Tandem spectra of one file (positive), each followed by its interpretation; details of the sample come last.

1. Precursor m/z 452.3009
56.022 (4)
57.071 (13) C4H9+
66.997 (4)
74.097 (100) C4H12N+
174.860 (4)
303.342 (6)
344.395 (4)
431.336 (4)
What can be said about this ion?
Tentative composition C25H42NO6+. A better scan would help confirm this. RT = 494 s

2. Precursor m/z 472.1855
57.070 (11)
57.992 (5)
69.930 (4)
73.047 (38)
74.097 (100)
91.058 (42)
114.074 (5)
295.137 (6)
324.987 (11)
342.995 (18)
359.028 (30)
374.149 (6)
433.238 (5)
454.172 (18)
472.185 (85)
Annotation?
Reads as metal adduct ion. RT = 498 s

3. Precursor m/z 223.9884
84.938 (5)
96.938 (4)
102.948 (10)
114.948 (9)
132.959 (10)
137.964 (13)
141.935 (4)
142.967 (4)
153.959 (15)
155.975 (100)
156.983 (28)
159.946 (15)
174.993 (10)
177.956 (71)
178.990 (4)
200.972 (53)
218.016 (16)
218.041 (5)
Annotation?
Reads as inorganic or metal-containing ion. RT = 494 s

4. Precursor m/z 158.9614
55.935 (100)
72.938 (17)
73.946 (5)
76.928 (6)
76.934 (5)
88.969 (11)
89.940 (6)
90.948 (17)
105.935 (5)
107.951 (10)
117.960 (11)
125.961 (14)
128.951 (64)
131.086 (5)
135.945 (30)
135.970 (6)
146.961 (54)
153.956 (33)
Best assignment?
Reads as inorganic or metal-containing ion. RT = 491 s

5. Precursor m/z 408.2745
57.070 (11) C4H9+
74.097 (100) C4H12N+
107.085 (4) C8H11+
113.996 (3)
135.845 (3)
210.066 (4)
218.004 (13)
218.032 (13)
302.265 (4)
303.328 (6)
What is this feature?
Tentative composition C23H38NO5+. A better scan would help confirm this. RT = 501 s

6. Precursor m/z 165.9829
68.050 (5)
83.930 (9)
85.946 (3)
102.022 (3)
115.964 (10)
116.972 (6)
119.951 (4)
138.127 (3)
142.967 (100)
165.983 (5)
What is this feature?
Reads as inorganic or metal-containing ion. A better scan would help confirm this. RT = 512 s

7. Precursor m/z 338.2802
57.071 (11) C4H9+
57.964 (3)
74.097 (100) C4H12N+
91.055 (4) C7H7+
303.320 (5)
Which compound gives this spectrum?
C19H36N3O2+; most likely C19H35N3O2 as [M+H]+. No structure assigned. RT = 515 s

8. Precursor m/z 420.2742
57.071 (12) C4H9+
71.086 (4) C5H11+
74.097 (100) C4H12N+
137.089 (4)
215.955 (5)
Annotation?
Tentative composition C24H38NO5+. A better scan would help confirm this. RT = 510 s

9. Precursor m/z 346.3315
57.071 (6) C4H9+
58.066 (1)
70.066 (10) C4H8N+
71.086 (4) C5H11+
74.097 (5) C4H12N+
85.102 (1)
88.076 (22) C4H10NO+
91.055 (1)
102.092 (13) C5H12NO+
132.103 (1)
146.118 (1)
220.144 (4)
224.010 (1)
240.268 (1)
284.295 (71) C18H38NO+
320.939 (1)
328.320 (5)
346.332 (100) C20H44NO3+ (precursor)
What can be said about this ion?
[M+H]+ of C20H43NO3; a weak lead is 2-[2-(2-hydroxyethoxy)ethyl-tetradecylamino]ethanol, CCCCCCCCCCCCCCN(CCO)CCOCCO or something close to it. RT = 490 s.
Candidates for C20H43NO3 [M+H]+, with the chance of each: 2-[2-(2-hydroxyethoxy)ethyl-tetradecylamino]ethanol, CCCCCCCCCCCCCCN(CCO)CCOCCO: 0.53; none of these: 0.47

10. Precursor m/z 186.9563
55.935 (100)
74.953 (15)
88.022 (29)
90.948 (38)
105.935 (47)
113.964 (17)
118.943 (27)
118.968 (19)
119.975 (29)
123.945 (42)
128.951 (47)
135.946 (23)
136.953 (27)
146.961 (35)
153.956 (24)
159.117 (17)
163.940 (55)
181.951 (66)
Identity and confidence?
Reads as inorganic or metal-containing ion. RT = 509 s

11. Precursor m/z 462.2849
51.003 (4)
57.071 (10) C4H9+
74.097 (100) C4H12N+
204.796 (4)
240.149 (15)
303.314 (5)
303.346 (5)
444.241 (6)
Which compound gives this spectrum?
Tentative composition C26H40NO6+. A better scan would help confirm this. RT = 499 s

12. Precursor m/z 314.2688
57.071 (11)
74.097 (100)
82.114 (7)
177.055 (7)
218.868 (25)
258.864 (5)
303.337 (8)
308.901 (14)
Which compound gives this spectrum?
Low-mass fragments fit 74.097 C4H12N+. Ranked ion formulas (unconfirmed): C18H36NO3+, score 0.39. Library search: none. RT = 508 s

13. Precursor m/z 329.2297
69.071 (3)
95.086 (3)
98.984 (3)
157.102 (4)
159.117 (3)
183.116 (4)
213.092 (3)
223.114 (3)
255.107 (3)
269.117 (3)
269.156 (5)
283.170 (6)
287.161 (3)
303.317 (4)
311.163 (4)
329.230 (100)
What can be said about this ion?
Ion formula C16H34NaO5+; adduct and structure open. Another ion of the same compound would help confirm this. RT = 491 s

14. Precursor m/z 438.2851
55.918 (4)
57.071 (13) C4H9+
74.097 (100) C4H12N+
83.953 (4)
92.087 (4)
146.848 (5)
218.162 (33)
237.872 (4)
427.120 (6)
Annotation?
Tentative composition C24H40NO6+. A better scan would help confirm this. RT = 514 s

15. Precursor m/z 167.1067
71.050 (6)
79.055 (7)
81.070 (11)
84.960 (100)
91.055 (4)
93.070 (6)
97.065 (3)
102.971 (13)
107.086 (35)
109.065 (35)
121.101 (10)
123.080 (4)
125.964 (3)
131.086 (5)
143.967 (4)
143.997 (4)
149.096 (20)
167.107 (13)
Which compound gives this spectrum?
C10H15O2+; most likely C10H14O2 as [M+H]+. No structure assigned. RT = 498 s

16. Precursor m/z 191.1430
81.070 (9) C6H9+
105.070 (5) C8H9+
107.086 (5) C8H11+
109.065 (4) C7H9O+
116.966 (10)
121.065 (8) C8H9O+
121.101 (5) C9H13+
131.085 (5) C10H11+
133.101 (5) C10H13+
135.080 (7) C9H11O+
139.982 (21)
145.101 (9) C11H13+
167.952 (4)
167.977 (25)
168.940 (4)
173.096 (10)
173.132 (5) C13H17+
191.143 (100) C13H19O+ (precursor)
What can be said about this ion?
Ion formula C13H19O+; adduct and structure open. RT = 510 s

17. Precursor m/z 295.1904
57.071 (100) C4H9+
95.086 (4) C7H11+
99.045 (4) C5H7O2+
105.070 (5) C8H9+
107.085 (9) C8H11+
121.102 (5) C9H13+
137.060 (14) C8H9O2+
147.116 (5)
149.096 (5) C10H13O+
161.096 (5) C11H13O+
179.107 (6) C11H15O2+
203.107 (6)
221.118 (12) C13H17O3+
239.128 (11) C13H19O4+
249.127 (4)
253.879 (5)
277.181 (16) C17H25O3+
295.191 (10) C17H27O4+ (precursor)
Best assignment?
[M+H]+ of C17H26O4; a weak lead is CC(C)(C)C1=CC(O)(CCC(=O)O)C=C(C(C)(C)C)C1=O or something close to it. RT = 513 s.
Candidates for C17H26O4 [M+H]+, with the chance of each: CC(C)(C)C1=CC(O)(CCC(=O)O)C=C(C(C)(C)C)C1=O: 0.24; none of these: 0.76

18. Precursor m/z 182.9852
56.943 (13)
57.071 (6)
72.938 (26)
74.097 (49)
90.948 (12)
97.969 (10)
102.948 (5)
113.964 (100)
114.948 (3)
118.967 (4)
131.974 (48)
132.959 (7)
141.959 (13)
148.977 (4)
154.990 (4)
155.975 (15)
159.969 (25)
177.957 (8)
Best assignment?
Reads as inorganic or metal-containing ion. RT = 502 s

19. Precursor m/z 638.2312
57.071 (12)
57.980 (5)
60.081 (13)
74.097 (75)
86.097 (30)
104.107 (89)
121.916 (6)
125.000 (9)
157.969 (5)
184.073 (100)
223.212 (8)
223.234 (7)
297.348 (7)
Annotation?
Low-mass fragments fit 104.107 C5H14NO+, 86.097 C5H12N+, 74.097 C4H12N+, 60.081 C3H10N+. Often a marker: 104.107 (choline); isomers are possible. Formula: undetermined. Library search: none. RT = 509 s

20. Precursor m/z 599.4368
57.034 (8) C3H5O+
59.050 (100) C3H7O+
74.097 (17)
117.091 (18) C6H13O2+
222.142 (6)
Best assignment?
Likely PPG (10), CC(O)COC(C)COC(C)COC(C)COC(C)COC(C)COC(C)COC(C)COC(C)COC(C)CO or a close isomer (C30H62O11, [M+H]+). Class: Organooxygen compounds. RT = 498 s.
Candidates for C30H62O11 [M+H]+, with the chance of each: PPG (10), CC(O)COC(C)COC(C)COC(C)COC(C)COC(C)COC(C)COC(C)COC(C)COC(C)CO: 0.45; CC(O)COC(C)COC(C)COC(C)COC(C)COCC(C)OCC(C)OCC(C)OCC(C)OCC(C)O: 0.11; none of these: 0.44

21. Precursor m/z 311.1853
57.070 (20) C4H9+
74.097 (3)
89.913 (2)
95.086 (3)
111.044 (7) C6H7O2+
145.101 (2)
149.097 (2)
153.055 (13) C8H9O3+
159.970 (3)
181.049 (5) C9H9O4+
181.121 (4)
191.106 (6)
209.094 (4)
209.117 (100) C12H17O3+
218.231 (2)
237.112 (52) C13H17O4+
241.894 (2)
255.121 (5)
Best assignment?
C17H27O5+; most likely C17H26O5 as [M+H]+. No structure assigned. RT = 515 s

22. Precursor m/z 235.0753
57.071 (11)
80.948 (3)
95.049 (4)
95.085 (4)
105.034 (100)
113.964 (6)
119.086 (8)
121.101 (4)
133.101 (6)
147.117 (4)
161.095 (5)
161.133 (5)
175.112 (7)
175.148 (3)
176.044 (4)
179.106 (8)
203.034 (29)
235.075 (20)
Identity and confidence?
Ranked ion formulas (unconfirmed): C16H11O2+, score 0.19. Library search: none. RT = 509 s

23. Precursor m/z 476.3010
57.071 (12) C4H9+
74.097 (100) C4H12N+
163.842 (3)
213.258 (4)
303.333 (7)
362.931 (4)
420.398 (4)
Identity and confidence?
Tentative composition C27H42NO6+. A better scan would help confirm this. RT = 500 s

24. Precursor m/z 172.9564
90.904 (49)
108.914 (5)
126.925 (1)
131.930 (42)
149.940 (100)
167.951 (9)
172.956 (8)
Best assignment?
Reads as inorganic or metal-containing ion. RT = 495 s

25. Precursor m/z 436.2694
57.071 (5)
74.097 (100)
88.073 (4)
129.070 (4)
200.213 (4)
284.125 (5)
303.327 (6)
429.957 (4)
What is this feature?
Low-mass fragments fit 74.097 C4H12N+. Ranked ion formulas (unconfirmed): C24H38NO6+, score 0.42. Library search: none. RT = 507 s

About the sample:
Source given for the study: environmental samples
Mass spectrometer: Q Exactive
This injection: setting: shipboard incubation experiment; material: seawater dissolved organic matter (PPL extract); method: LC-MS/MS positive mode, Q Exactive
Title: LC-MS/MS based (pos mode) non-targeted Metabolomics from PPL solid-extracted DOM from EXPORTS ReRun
Tags: dom, EXPORTS, Marine Metabolomics
